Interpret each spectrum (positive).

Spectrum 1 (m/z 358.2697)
70.0653 <3>;
72.0810 <2>;
84.0809 <5> "C5H10N+";
86.0965 <100> "C5H12N+";
87.0998 <5>;
199.1803 <45> "C11H23N2O+ (loss of C7H13NO3)";
200.1836 <6>;
227.1752 <16> "C12H23N2O2+ (loss of C6H13NO2)";
245.1857 <5> "C12H25N2O3+ (loss of C6H11NO)"
Result: Ion C18H36N3O4+, likely [M+H]+ of C18H35N3O4; structure open. Estimated probability 0.99. Observed at 2.5 min.
Ranked candidates for C18H35N3O4 [M+H]+: Leu-leu-leu, CC(C)CC(N)C(=O)NC(CC(C)C)C(=O)NC(CC(C)C)C(=O)O: 0.15 | Ile-Ile-Ile, CCC(C)C(N)C(=O)NC(C(=O)NC(C(=O)O)C(C)CC)C(C)CC: 0.04 | something else: 0.81

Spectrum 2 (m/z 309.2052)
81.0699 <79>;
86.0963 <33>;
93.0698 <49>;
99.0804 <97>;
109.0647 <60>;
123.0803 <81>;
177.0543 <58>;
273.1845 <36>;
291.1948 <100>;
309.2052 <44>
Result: Losses from the precursor: H2O to 291.1948, 2 H2O to 273.1845. Low-mass fragments fit 93.0698 C7H9+, 86.0963 C5H12N+, 81.0699 C6H9+. Commonly read as 86.0963 (leucine or isoleucine immonium), though other structures fit. Observed at 2.6 min.

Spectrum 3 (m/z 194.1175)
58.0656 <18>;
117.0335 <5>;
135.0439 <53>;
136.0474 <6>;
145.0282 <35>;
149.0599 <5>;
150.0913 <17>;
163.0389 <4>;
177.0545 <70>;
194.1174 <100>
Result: Best ion formula, uncertain: C11H16NO2+. Observed at 2.7 min.

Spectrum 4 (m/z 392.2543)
70.0653 <7> "C4H8N+";
86.0965 <100> "C5H12N+";
120.0806 <8> "C8H10N+";
130.0650 <12> "C9H8N+";
149.0233 <37> "C8H5O3+";
159.0916 <34> "C10H11N2+";
170.0599 <10> "C11H8NO+";
199.1803 <44> "C11H23N2O+ (loss of C10H11NO3)";
227.1755 <14> "C12H23N2O2+ (loss of C9H11NO2)";
245.0917 <16>
Result: [M+H]+ of C21H33N3O4; a weak lead is Leu-Leu-Phe, CC(C)CC(N)C(=O)NC(CC(C)C)C(=O)NC(Cc1ccccc1)C(=O)O or something close to it. Estimated probability 0.52. Observed at 2.7 min.
Ranked candidates for C21H33N3O4 [M+H]+: Leu-Leu-Phe, CC(C)CC(N)C(=O)NC(CC(C)C)C(=O)NC(Cc1ccccc1)C(=O)O: 0.10 | Leu-Ile-Phe, CCC(C)C(NC(=O)C(N)CC(C)C)C(=O)NC(Cc1ccccc1)C(=O)O: 0.04 | something else: 0.86

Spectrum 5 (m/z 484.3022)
70.0654 <13> "C4H8N+";
84.0808 <6> "C5H10N+";
86.0965 <21> "C5H12N+";
110.0712 <58> "C5H8N3+";
112.0866 <8> "C5H10N3+";
140.0681 <8>;
156.0768 <32> "C6H10N3O2+";
312.1911 <14> "C15H26N3O4+ (loss of C9H16O3)";
438.2984 <14> "C23H40N3O5+ (loss of CH2O2)";
484.3015 <100> "C24H42N3O7+ (precursor)"
Result: Best ion formula, uncertain: C24H42N3O7+. Estimated probability 0.54. Observed at 2.8 min.

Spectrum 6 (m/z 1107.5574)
85.0284 <74> "C4H5O2+";
95.0854 <36> "C7H11+";
97.0283 <48> "C5H5O2+";
109.1011 <35> "C8H13+";
127.0388 <39> "C6H7O3+";
141.0180 <100> "C6H5O4+";
145.0493 <59> "C6H9O4+";
163.0599 <43> "C6H11O5+";
421.3460 <69> "C30H45O+";
439.3566 <65> "C30H47O2+"
Result: [M+H]+ of C53H86O24; a weak lead is CC1(C)CC2C3=CCC4C5(C)CCC(OC6OC(C(=O)O)C(O)C(O)C6OC6OC(CO)C(O)C(O)C6OC6OC(CO)C(O)C(O)C6O)C(C)(CO)C5CCC4(C)C3(C)CCC2(C)C(OC2OCC(O)C(O)C2O)C1O or something close to it. Estimated probability 0.53. Observed at 2.9 min.
Ranked candidates for C53H86O24 [M+H]+: Soyasaponin A2, CC1(C)CC2C3=CCC4C5(C)CCC(OC6OC(C(=O)O)C(O)C(O)C6OC6OC(CO)C(O)C(O)C6O)C(C)(CO)C5CCC4(C)C3(C)CCC2(C)C(OC2OCC(O)C(OC3OC(CO)C(O)C(O)C3O)C2O)C1O: 0.30 | CC1(C)CC2C3=CCC4C5(C)CCC(OC6OC(C(=O)O)C(O)C(O)C6OC6OC(CO)C(O)C(O)C6O)C(C)(CO)C5CCC4(C)C3(C)CCC2(C)C(OC2OCC(O)C(O)C2OC2OC(CO)C(O)C(O)C2O)C1O: 0.12 | CC1(C)CC2C3=CCC4C5(C)CCC(OC6OC(C(=O)O)C(O)C(O)C6OC6OC(CO)C(O)C(O)C6OC6OC(CO)C(O)C(O)C6O)C(C)(CO)C5CCC4(C)C3(C)CCC2(C)C(OC2OCC(O)C(O)C2O)C1O: 0.06 | CC1(C)CC(O)C2(CO)C(O)CC3(C)C(=CCC4C5(C)CCC(OC6OC(C(=O)O)C(O)C(OC7OCC(O)C(O)C7OC7OC(CO)C(O)C(O)C7O)C6OC6OC(CO)C(O)C(O)C6O)C(C)(C)C5CCC43C)C2C1: 0.06 | something else: 0.46

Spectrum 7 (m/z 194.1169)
58.0656 <16> "C3H8N+ (loss of C8H8O2)";
59.0496 <4> "C3H7O+ (loss of C8H9NO)";
81.0699 <5> "C6H9+ (loss of C5H7NO2)";
89.0596 <4>;
93.0697 <4> "C7H9+ (loss of C4H7NO2)";
135.0438 <54> "C8H7O2+ (loss of C3H9N)";
136.0475 <5>;
145.0282 <12>;
177.0544 <24>;
194.1173 <100> "C11H16NO2+ (precursor)"
Result: Best ion formula, uncertain: C11H16NO2+. Estimated probability 0.79. Observed at 2.9 min.
Ranked candidates for C11H16NO2 [M]+: (4-carboxyphenyl)methyl-trimethylazanium, C[N+](C)(C)Cc1ccc(C(=O)O)cc1: 0.16 | something else: 0.84

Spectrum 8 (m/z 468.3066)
70.0653 <7> "C4H8N+";
84.0808 <7> "C5H10N+";
86.0965 <6> "C5H12N+";
89.0598 <7>;
95.0603 <4>;
110.0712 <65> "C5H8N3+";
120.0807 <4> "C8H10N+";
156.0767 <100> "C6H10N3O2+";
157.0809 <8>;
468.3059 <21> "C24H42N3O6+ (precursor)"
Result: Best ion formula, uncertain: C24H42N3O6+. A better scan would help confirm this. Estimated probability 0.74. Observed at 2.9 min.

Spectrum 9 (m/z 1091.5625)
71.0493 <36> "C4H7O+";
85.0284 <100> "C4H5O2+";
95.0854 <36> "C7H11+";
109.1010 <29> "C8H13+";
129.0544 <33> "C6H9O3+";
141.0179 <67> "C6H5O4+";
149.1324 <27> "C11H17+";
201.1635 <27> "C15H21+";
421.3459 <69> "C30H45O+";
439.3565 <67> "C30H47O2+"
Result: [M+H]+ of C53H86O23; a weak lead is Kudzusaponin SA3, CC1OC(OC2C(OC3C(OC4CCC5(C)C(CCC6(C)C5CC=C5C7CC(C)(C)C(O)C(OC8OCC(O)C(O)C8O)C7(C)CCC56C)C4(C)CO)OC(C(=O)O)C(O)C3O)OC(CO)C(O)C2O)C(O)C(O)C1O or something close to it. Likely class: Prenol lipids. Estimated probability 0.52. Observed at 3.1 min.

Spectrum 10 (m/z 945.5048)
85.0284 <37> "C4H5O2+";
91.0389 <22> "C3H7O3+";
95.0854 <31> "C7H11+";
97.0283 <32> "C5H5O2+";
109.1011 <30> "C8H13+";
141.0180 <100> "C6H5O4+";
149.1324 <25> "C11H17+";
163.0599 <25> "C6H11O5+";
421.3459 <55> "C30H45O+";
439.3567 <47> "C30H47O2+"
Result: Ion C47H77O19+, likely [M+H]+ of C47H76O19; structure open. Estimated probability 0.99. Observed at 3.2 min.
Ranked candidates for C47H76O19 [M+H]+: Kudzusaponin SA2, CC1(C)CC2C3=CCC4C5(C)CCC(OC6OC(C(=O)O)C(O)C(O)C6OC6OC(CO)C(O)C(O)C6O)C(C)(CO)C5CCC4(C)C3(C)CCC2(C)C(OC2OCC(O)C(O)C2O)C1O: 0.15 | something else: 0.85

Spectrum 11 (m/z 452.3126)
84.0808 <17> "C5H10N+";
95.0602 <5> "C5H7N2+";
95.0856 <5> "C7H11+";
110.0712 <100> "C5H8N3+";
111.0747 <4>;
156.0768 <77> "C6H10N3O2+";
157.0802 <5>;
327.1343 <4>;
435.2842 <11> "C24H39N2O5+ (loss of NH3)";
452.3121 <83> "C24H42N3O5+ (precursor)"
Result: Ion C24H42N3O5+, likely [M+H]+ of C24H41N3O5; structure open. Estimated probability 0.77. Observed at 3.2 min.
Ranked candidates for C24H41N3O5 [M+H]+: O=C(O)CCCCCCCCCCCCCCCCC(=O)NC(Cc1cnc[nH]1)C(=O)O (in silico): 0.07 | O=C(CCCCCCCC1OC1CCCCCCCCO)NC(Cc1cnc[nH]1)C(=O)O (in silico): 0.05 | something else: 0.88

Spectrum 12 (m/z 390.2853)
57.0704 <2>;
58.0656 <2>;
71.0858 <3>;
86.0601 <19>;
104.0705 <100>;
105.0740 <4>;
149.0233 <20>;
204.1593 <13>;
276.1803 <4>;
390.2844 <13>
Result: Candidate ion formulas, none certain: C20H40NO6+ (score 0.76, explains 91%). Assuming C20H40NO6+: fragment formulas: 204.1593 C10H22NO3+, 149.0233 C8H5O3+, 104.0705 C4H10NO2+, 86.0601 C4H8NO+. Observed at 3.2 min.

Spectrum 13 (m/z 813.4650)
85.0285 <40> "C4H5O2+";
91.0389 <29> "C3H7O3+";
95.0855 <43> "C7H11+";
109.1011 <41> "C8H13+";
135.1168 <29> "C10H15+";
141.0181 <100> "C6H5O4+";
149.1324 <39> "C11H17+";
421.3458 <38> "C30H45O+";
439.3570 <61> "C30H47O2+";
457.3668 <52> "C30H49O3+"
Result: [M+H]+ of C42H68O15; a weak lead is Kudzusaponin SA1, CC1(C)CC2C3=CCC4C5(C)CCC(OC6OC(C(=O)O)C(O)C(O)C6OC6OC(CO)C(O)C(O)C6O)C(C)(CO)C5CCC4(C)C3(C)CCC2(C)C(O)C1O or something close to it. Estimated probability 0.52. Observed at 3.2 min.
Ranked candidates for C42H68O15 [M+H]+: Kudzusaponin SA1, CC1(C)CC2C3=CCC4C5(C)CCC(OC6OC(C(=O)O)C(O)C(O)C6OC6OC(CO)C(O)C(O)C6O)C(C)(CO)C5CCC4(C)C3(C)CCC2(C)C(O)C1O: 0.09 | CC1(CO)CCC2(CO)C(O)CC3(C)C(=CCC4C5(C)CCC(OC6OC(C(=O)O)C(O)C(OC7OC(CO)C(O)C(O)C7O)C6O)C(C)(C)C5CCC43C)C2C1: 0.05 | something else: 0.86

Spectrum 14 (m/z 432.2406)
97.1008 <12> "C7H13+";
123.0553 <13>;
127.0867 <16>;
139.1117 <24> "C9H15O+";
151.1114 <21> "C10H15O+";
173.1170 <18> "C9H17O3+";
211.1326 <14> "C12H19O3+";
275.2001 <14> "C18H27O2+ (loss of C3H11NO4S)";
293.2101 <100> "C18H29O3+ (loss of C3H9NO3S)";
294.2137 <23>
Result: Best ion formula, uncertain: C21H38NO6S+. Estimated probability 0.74. Observed at 3.3 min.

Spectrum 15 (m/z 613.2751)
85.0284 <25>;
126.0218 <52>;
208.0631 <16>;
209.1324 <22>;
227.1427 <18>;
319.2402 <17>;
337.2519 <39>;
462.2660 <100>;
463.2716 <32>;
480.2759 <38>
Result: Low-mass fragments fit 85.0284 C4H5O2+. Observed at 3.3 min.

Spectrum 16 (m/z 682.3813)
161.1327 <41> "C12H17+";
173.1327 <57> "C13H17+";
175.1481 <62> "C13H19+";
187.1478 <46> "C14H19+";
191.1427 <100> "C13H19O+";
193.1588 <63> "C13H21O+";
209.1534 <50> "C13H21O2+";
407.2918 <58> "C28H39O2+";
425.3061 <48> "C28H41O3+";
489.3185 <54> "C29H45O6+ (loss of C6H11NO6)"
Result: Best ion formula, uncertain: C35H56NO12+. Estimated probability 0.74. Observed at 3.4 min.

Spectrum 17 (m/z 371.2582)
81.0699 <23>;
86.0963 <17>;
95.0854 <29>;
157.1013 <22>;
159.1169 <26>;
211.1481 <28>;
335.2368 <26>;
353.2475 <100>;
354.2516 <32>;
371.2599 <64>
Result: Losses from the precursor: H2O to 353.2475, 2 H2O to 335.2368. Low-mass fragments fit 159.1169 C12H15+, 157.1013 C12H13+, 95.0854 C7H11+, 86.0963 C5H12N+, 81.0699 C6H9+. Commonly read as 86.0963 (leucine or isoleucine immonium), though other structures fit. Observed at 3.4 min.

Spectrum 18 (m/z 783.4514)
95.0854 <57> "C7H11+";
107.0854 <31> "C8H11+";
109.1012 <43> "C8H13+";
121.1012 <37> "C9H13+";
133.1013 <31> "C10H13+";
141.0181 <100> "C6H5O4+";
149.1326 <33> "C11H17+";
189.1634 <35> "C14H21+";
421.3456 <65> "C30H45O+";
439.3554 <54> "C30H47O2+"
Result: Ion C41H67O14+, likely [M+H]+ of C41H66O14; structure open. A better scan would help confirm this. Estimated probability 0.91. Observed at 3.5 min.

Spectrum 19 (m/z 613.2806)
126.0218 <42> "C2H8NO3S+";
208.0638 <15> "C7H14NO4S+";
209.1322 <16>;
227.1432 <15> "C16H19O+";
319.2415 <23>;
337.2520 <48>;
462.2669 <100> "C22H40NO9+ (loss of C4H9NOS2)";
463.2702 <35>;
480.2774 <30> "C22H42NO10+ (loss of C4H7NS2)";
498.2879 <17>
Result: [M+NH4]+ of C26H45NO10S2; a weak lead is 3-Sulfocholyltaurine, CC(CCC(=O)NCCS(=O)(=O)O)C1CCC2C3C(O)CC4CC(OS(=O)(=O)O)CCC4(C)C3CC(O)C12C or something close to it. Estimated probability 0.52. Observed at 3.5 min.
Ranked candidates for C26H45NO10S2 [M+NH4]+: 3-Sulfocholyltaurine, CC(CCC(=O)NCCS(=O)(=O)O)C1CCC2C3C(O)CC4CC(OS(=O)(=O)O)CCC4(C)C3CC(O)C12C: 0.24 | CC(CCC(=O)NCCS(=O)(=O)O)C1CCC2C3C(OS(=O)(=O)O)CC4CC(O)CCC4(C)C3CC(O)C12C: 0.14 | CC(CCC(=O)NCCS(=O)(=O)O)C1CCC2C3C(O)CC4CC(O)CCC4(C)C3CC(OS(=O)(=O)O)C12C (in silico): 0.03 | something else: 0.59

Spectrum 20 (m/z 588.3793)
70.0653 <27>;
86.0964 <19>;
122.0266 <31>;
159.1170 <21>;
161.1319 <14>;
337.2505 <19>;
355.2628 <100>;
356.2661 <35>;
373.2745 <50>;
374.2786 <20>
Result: Low-mass fragments fit 161.1319 C12H17+, 159.1170 C12H15+, 86.0964 C5H12N+, 70.0653 C4H8N+. Commonly read as 86.0964 (leucine or isoleucine immonium), 70.0653 (proline immonium), though other structures fit. Candidate ion formulas, none certain: C36H50N3O4+ (score 0.10, explains 93%). Observed at 3.6 min.

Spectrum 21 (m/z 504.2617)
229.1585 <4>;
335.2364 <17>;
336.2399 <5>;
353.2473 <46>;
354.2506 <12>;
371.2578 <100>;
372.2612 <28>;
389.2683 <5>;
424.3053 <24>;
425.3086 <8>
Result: Best ion formula, uncertain: C24H42NO8S+. Observed at 3.6 min.

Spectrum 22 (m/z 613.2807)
126.0218 <42> "C2H8NO3S+";
208.0634 <14> "C7H14NO4S+";
209.1323 <19>;
227.1435 <19> "C16H19O+";
319.2416 <22>;
337.2520 <49>;
462.2667 <100> "C22H40NO9+ (loss of C4H9NOS2)";
463.2705 <31>;
480.2769 <29>;
498.2872 <16>
Result: [M+NH4]+ of C26H45NO10S2; a weak lead is 3-Sulfocholyltaurine, CC(CCC(=O)NCCS(=O)(=O)O)C1CCC2C3C(O)CC4CC(OS(=O)(=O)O)CCC4(C)C3CC(O)C12C or something close to it. Estimated probability 0.52. Observed at 3.9 min.
Ranked candidates for C26H45NO10S2 [M+NH4]+: 3-Sulfocholyltaurine, CC(CCC(=O)NCCS(=O)(=O)O)C1CCC2C3C(O)CC4CC(OS(=O)(=O)O)CCC4(C)C3CC(O)C12C: 0.23 | CC(CCC(=O)NCCS(=O)(=O)O)C1CCC2C3C(OS(=O)(=O)O)CC4CC(O)CCC4(C)C3CC(O)C12C: 0.14 | CC(CCC(=O)NCCS(=O)(=O)O)C1CCC2C3C(O)CC4CC(O)CCC4(C)C3CC(OS(=O)(=O)O)C12C (in silico): 0.03 | something else: 0.60

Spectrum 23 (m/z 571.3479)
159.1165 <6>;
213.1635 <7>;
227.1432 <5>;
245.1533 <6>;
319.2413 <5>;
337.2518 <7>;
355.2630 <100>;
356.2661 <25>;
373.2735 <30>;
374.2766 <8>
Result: Ion C30H51O10+, likely [M+H]+ of C30H50O10; structure open. Much of the strong signal is not assigned to this ion. Observed at 3.9 min.

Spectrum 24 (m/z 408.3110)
81.0699 <7> "C6H9+";
107.0854 <6> "C8H11+";
133.1013 <6> "C10H13+";
159.1167 <10> "C12H15+";
213.1636 <11> "C16H21+ (loss of C8H21NO4)";
337.2525 <8> "C24H33O+ (loss of H9NO3)";
355.2630 <100> "C24H35O2+ (loss of 2 H2O + NH3)";
356.2660 <27>;
373.2733 <27> "C24H37O3+ (loss of H2O + NH3)";
374.2763 <8>
Result: [M+NH4]+ of C24H38O4; a weak lead is 7alpha-hydroxy-3-oxo-5beta-cholan-24-oate, CC(CCC(=O)O)C1CCC2C3C(O)CC4CC(=O)CCC4(C)C3CCC12C or something close to it. Likely class: Steroids and steroid derivatives. Estimated probability 0.69. Observed at 3.9 min.
Ranked candidates for C24H38O4 [M+NH4]+: Apocholic acid, CC(CCC(=O)O)C1CCC2=C3CCC4CC(O)CCC4(C)C3CC(O)C21C: 0.30 | 7alpha-hydroxy-3-oxo-5beta-cholan-24-oate, CC(CCC(=O)O)C1CCC2C3C(O)CC4CC(=O)CCC4(C)C3CCC12C: 0.12 | something else: 0.58

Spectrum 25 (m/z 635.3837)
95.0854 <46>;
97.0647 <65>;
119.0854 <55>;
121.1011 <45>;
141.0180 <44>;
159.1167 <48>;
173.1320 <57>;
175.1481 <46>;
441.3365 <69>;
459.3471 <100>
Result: Low-mass fragments fit 173.1320 C13H17+, 159.1167 C12H15+, 121.1011 C9H13+, 119.0854 C9H11+, 95.0854 C7H11+. Candidate ion formulas, none certain: C39H56O5P+ (score 0.10, explains 100%). Observed at 3.9 min.

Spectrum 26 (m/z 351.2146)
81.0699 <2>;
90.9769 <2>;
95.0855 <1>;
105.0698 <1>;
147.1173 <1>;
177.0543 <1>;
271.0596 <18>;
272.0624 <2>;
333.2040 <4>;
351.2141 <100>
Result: Best ion formula, uncertain: C18H32NaO5+. A better scan would help confirm this. Observed at 3.9 min.

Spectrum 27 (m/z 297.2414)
67.0546 <61> "C5H7+";
81.0701 <84> "C6H9+";
85.1012 <51> "C6H13+";
95.0855 <83> "C7H11+";
107.0854 <41> "C8H11+ (loss of C10H22O3)";
109.1012 <44> "C8H13+ (loss of C10H20O3)";
113.0960 <57> "C7H13O+ (loss of C11H20O2)";
133.1013 <33> "C10H13+ (loss of C8H20O3)";
232.9286 <49>;
279.2313 <100> "C18H31O2+ (loss of H2O)"
Result: A weak lead: FA 18:1;O2, C18H34O4, [M+H-H2O]+. Estimated probability 0.53. Observed at 4.0 min.

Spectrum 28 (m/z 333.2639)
67.0546 <45> "C5H7+";
81.0700 <81> "C6H9+";
95.0855 <78> "C7H11+";
109.1012 <39> "C8H13+";
113.0960 <26> "C7H13O+";
121.1012 <21> "C9H13+";
123.1167 <27> "C9H15+";
149.0598 <40>;
279.2312 <100> "C18H31O2+ (loss of 3 H2O)";
280.2345 <26>
Result: [M+H]+ of C18H36O5; a weak lead is 9,10,11-trihydroxyoctadecanoic acid, CCCCCCCC(O)C(O)C(O)CCCCCCCC(=O)O or something close to it. Likely class: Fatty Acyls. A better scan would help confirm this. Estimated probability 0.60. Observed at 4.0 min.
Ranked candidates for C18H36O5 [M+H]+: 9,10,11-trihydroxyoctadecanoic acid, CCCCCCCC(O)C(O)C(O)CCCCCCCC(=O)O: 0.10 | Isophloionolic acid, O=C(O)CCCCCCCC(O)C(O)CCCCCCCCO: 0.04 | something else: 0.86

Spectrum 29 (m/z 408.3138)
107.0854 <7> "C8H11+";
145.1010 <7> "C11H13+";
159.1169 <8> "C12H15+";
199.1479 <7> "C15H19+";
213.1637 <14> "C16H21+ (loss of C8H21NO4)";
353.2475 <11>;
355.2631 <100> "C24H35O2+ (loss of 2 H2O + NH3)";
356.2665 <30>;
373.2736 <29> "C24H37O3+ (loss of H2O + NH3)";
374.2769 <8>
Result: [M+NH4]+ of C24H38O4; a weak lead is 7alpha-hydroxy-3-oxo-5beta-cholan-24-oate, CC(CCC(=O)O)C1CCC2C3C(O)CC4CC(=O)CCC4(C)C3CCC12C or something close to it. Likely class: Steroids and steroid derivatives. Estimated probability 0.68. Observed at 4.1 min.
Ranked candidates for C24H38O4 [M+NH4]+: Apocholic acid, CC(CCC(=O)O)C1CCC2=C3CCC4CC(O)CCC4(C)C3CC(O)C21C: 0.30 | 7alpha-hydroxy-3-oxo-5beta-cholan-24-oate, CC(CCC(=O)O)C1CCC2C3C(O)CC4CC(=O)CCC4(C)C3CCC12C: 0.12 | something else: 0.58

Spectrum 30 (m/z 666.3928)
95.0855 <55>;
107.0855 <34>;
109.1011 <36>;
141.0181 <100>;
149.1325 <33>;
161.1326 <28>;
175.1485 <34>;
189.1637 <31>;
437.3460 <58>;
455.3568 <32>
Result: Low-mass fragments fit 161.1326 C12H17+, 149.1325 C11H17+, 109.1011 C8H13+, 107.0855 C8H11+, 95.0855 C7H11+. Observed at 4.1 min.

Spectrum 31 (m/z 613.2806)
126.0219 <39> "C2H8NO3S+";
208.0640 <15> "C7H14NO4S+";
209.1325 <16>;
319.2410 <21>;
337.2523 <46>;
338.2548 <12>;
462.2669 <100> "C22H40NO9+ (loss of C4H9NOS2)";
463.2705 <31>;
480.2774 <28> "C22H42NO10+ (loss of C4H7NS2)";
498.2874 <21>
Result: [M+NH4]+ of C26H45NO10S2; a weak lead is 3-Sulfocholyltaurine, CC(CCC(=O)NCCS(=O)(=O)O)C1CCC2C3C(O)CC4CC(OS(=O)(=O)O)CCC4(C)C3CC(O)C12C or something close to it. Likely class: Steroids and steroid derivatives. Estimated probability 0.52. Observed at 4.2 min.
Ranked candidates for C26H45NO10S2 [M+NH4]+: 3-Sulfocholyltaurine, CC(CCC(=O)NCCS(=O)(=O)O)C1CCC2C3C(O)CC4CC(OS(=O)(=O)O)CCC4(C)C3CC(O)C12C: 0.24 | CC(CCC(=O)NCCS(=O)(=O)O)C1CCC2C3C(OS(=O)(=O)O)CC4CC(O)CCC4(C)C3CC(O)C12C: 0.14 | CC(CCC(=O)NCCS(=O)(=O)O)C1CCC2C3C(O)CC4CC(O)CCC4(C)C3CC(OS(=O)(=O)O)C12C (in silico): 0.03 | something else: 0.59

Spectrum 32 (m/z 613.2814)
126.0219 <42> "C2H8NO3S+";
197.0807 <15> "C10H13O4+";
209.1325 <17>;
227.1432 <19> "C16H19O+";
319.2411 <24>;
337.2519 <44>;
462.2669 <100> "C22H40NO9+ (loss of C4H9NOS2)";
463.2704 <33>;
480.2774 <29> "C22H42NO10+ (loss of C4H7NS2)";
498.2886 <15> "C23H48NO6S2+ (loss of C3HNO4)"
Result: [M+NH4]+ of C26H45NO10S2; a weak lead is 3-Sulfocholyltaurine, CC(CCC(=O)NCCS(=O)(=O)O)C1CCC2C3C(O)CC4CC(OS(=O)(=O)O)CCC4(C)C3CC(O)C12C or something close to it. Estimated probability 0.52. Observed at 4.4 min.
Ranked candidates for C26H45NO10S2 [M+NH4]+: 3-Sulfocholyltaurine, CC(CCC(=O)NCCS(=O)(=O)O)C1CCC2C3C(O)CC4CC(OS(=O)(=O)O)CCC4(C)C3CC(O)C12C: 0.24 | CC(CCC(=O)NCCS(=O)(=O)O)C1CCC2C3C(OS(=O)(=O)O)CC4CC(O)CCC4(C)C3CC(O)C12C: 0.14 | CC(CCC(=O)NCCS(=O)(=O)O)C1CCC2C3C(O)CC4CC(O)CCC4(C)C3CC(OS(=O)(=O)O)C12C (in silico): 0.03 | something else: 0.59

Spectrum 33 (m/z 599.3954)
95.0855 <100> "C7H11+";
107.0855 <60> "C8H11+";
109.1012 <91> "C8H13+";
121.1010 <59> "C9H13+";
133.1011 <61> "C10H13+";
135.1167 <60> "C10H15+";
161.1326 <56> "C12H17+";
175.1481 <56> "C13H19+";
189.1637 <58> "C14H21+";
203.1795 <72> "C15H23+"
Result: [M+H-2H2O]+ of C36H58O9; a weak lead is soyasapogenol B 3-O-beta-glucuronide, CC1(C)CC(O)C2(C)CCC3(C)C(=CCC4C5(C)CCC(OC6OC(C(=O)O)C(O)C(O)C6O)C(C)(CO)C5CCC43C)C2C1 or something close to it. Estimated probability 0.50. Observed at 4.5 min.
Ranked candidates for C36H58O9 [M+H-2H2O]+: soyasapogenol B 3-O-beta-glucuronide, CC1(C)CC(O)C2(C)CCC3(C)C(=CCC4C5(C)CCC(OC6OC(C(=O)O)C(O)C(O)C6O)C(C)(CO)C5CCC43C)C2C1: 0.24 | something else: 0.76

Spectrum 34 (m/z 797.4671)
85.0285 <31> "C4H5O2+";
95.0855 <39> "C7H11+";
109.1012 <37> "C8H13+";
141.0181 <100> "C6H5O4+";
163.0601 <25> "C6H11O5+";
163.1481 <24> "C12H19+";
203.1794 <42> "C15H23+";
217.1951 <23> "C16H25+";
423.3619 <57> "C30H47O+";
441.3724 <36> "C30H49O2+"
Result: [M+H]+ of C42H68O14; a weak lead is Soyasaponin III, CC1(C)CC(O)C2(C)CCC3(C)C(=CCC4C5(C)CCC(OC6OC(C(=O)O)C(O)C(O)C6OC6OC(CO)C(O)C(O)C6O)C(C)(CO)C5CCC43C)C2C1 or something close to it. Estimated probability 0.52. Observed at 4.5 min.
Ranked candidates for C42H68O14 [M+H]+: Soyasaponin III, CC1(C)CC(O)C2(C)CCC3(C)C(=CCC4C5(C)CCC(OC6OC(C(=O)O)C(O)C(O)C6OC6OC(CO)C(O)C(O)C6O)C(C)(CO)C5CCC43C)C2C1: 0.29 | something else: 0.71

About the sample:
Source: Mus musculus
Acquired on: Q Exactive
Material: feces
Method: C18 UHPLC, Q Exactive, positive mode
Strain: C57BL/6N
Project: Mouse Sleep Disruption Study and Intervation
Keywords: Sleep Disruption
